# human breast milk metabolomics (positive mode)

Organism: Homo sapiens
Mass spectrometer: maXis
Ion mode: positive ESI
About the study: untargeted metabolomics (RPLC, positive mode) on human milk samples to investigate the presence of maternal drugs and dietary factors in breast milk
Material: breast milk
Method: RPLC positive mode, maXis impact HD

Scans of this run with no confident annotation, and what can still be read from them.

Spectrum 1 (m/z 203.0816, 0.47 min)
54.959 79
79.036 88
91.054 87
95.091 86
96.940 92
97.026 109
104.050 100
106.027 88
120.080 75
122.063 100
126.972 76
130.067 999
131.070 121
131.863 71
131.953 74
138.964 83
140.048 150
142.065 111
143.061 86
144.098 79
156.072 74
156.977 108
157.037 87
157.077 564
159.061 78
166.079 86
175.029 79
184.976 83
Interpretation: Likely formula C11H10N2O2 ([M+H]+, ion C11H11N2O2+).
Peak assignments: 157.077 = C10H9N2+ (loss of CH2O2); 143.061 = C9H7N2+ (loss of C2H4O2); 142.065 = C10H8N+ (loss of CH3NO2); 130.067 = C9H8N+ (loss of C2H3NO2); 120.080 = C8H10N+ (loss of C3HNO2); 104.050 = C7H6N+ (loss of C4H5NO2); 91.054 = C7H7+ (loss of C4H4N2O2)

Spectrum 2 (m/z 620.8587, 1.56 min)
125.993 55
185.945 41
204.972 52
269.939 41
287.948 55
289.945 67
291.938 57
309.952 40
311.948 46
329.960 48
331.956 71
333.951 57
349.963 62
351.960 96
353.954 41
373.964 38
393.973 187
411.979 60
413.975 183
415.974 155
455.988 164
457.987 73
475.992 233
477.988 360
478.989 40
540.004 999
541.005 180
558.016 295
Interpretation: Reads as inorganic or metal-containing ion.

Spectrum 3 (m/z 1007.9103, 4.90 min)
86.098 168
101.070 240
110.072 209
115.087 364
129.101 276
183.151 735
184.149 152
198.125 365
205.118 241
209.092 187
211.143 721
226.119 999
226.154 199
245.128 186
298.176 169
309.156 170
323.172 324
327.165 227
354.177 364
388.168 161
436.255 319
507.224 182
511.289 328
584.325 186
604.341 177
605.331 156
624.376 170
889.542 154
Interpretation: Fragments with one fitting formula: 115.087 C5H11N2O+, 101.070 C4H9N2O+, 86.098 C5H12N+. Often a marker: 86.098 (leucine or isoleucine immonium); isomers are possible. No formula scored well. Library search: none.
